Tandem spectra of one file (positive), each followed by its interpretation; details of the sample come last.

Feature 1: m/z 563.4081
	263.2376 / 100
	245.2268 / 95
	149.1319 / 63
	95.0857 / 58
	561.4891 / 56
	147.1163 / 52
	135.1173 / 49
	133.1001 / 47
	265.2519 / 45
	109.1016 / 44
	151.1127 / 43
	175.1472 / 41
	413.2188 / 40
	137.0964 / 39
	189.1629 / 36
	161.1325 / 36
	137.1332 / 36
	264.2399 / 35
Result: Ranked ion formulas (unconfirmed): C32H55N2O6+, score 0.25; C37H55O4+, score 0.14. Low-mass fragments fit 137.1332 C10H17+. RT = 11.8 min

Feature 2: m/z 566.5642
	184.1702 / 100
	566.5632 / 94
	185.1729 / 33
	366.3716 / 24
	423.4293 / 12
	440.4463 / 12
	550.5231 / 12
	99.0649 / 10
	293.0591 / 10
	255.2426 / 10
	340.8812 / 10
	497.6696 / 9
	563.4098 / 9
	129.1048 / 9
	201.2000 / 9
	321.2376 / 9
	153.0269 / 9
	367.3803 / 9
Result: Low-mass fragments fit 99.0649 C3H7N4+. RT = 12.3 min

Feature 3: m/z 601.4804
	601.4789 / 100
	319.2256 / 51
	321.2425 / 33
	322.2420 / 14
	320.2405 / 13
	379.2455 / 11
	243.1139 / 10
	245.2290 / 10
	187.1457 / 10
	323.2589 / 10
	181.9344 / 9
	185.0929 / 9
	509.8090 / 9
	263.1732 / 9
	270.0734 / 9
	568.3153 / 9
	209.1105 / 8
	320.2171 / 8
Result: Ranked ion formulas (unconfirmed): C33H65N2O7+, score 0.19. RT = 14.1 min

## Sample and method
Listed for the study as a whole: Homo sapiens, Rattus norvegicus
Mass spectrometer: maXis
Preparation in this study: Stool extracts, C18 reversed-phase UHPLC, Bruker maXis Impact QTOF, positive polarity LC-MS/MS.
Sample metadata: material: stool; method: C18 RP-UHPLC, positive mode, Bruker maXis Impact
Data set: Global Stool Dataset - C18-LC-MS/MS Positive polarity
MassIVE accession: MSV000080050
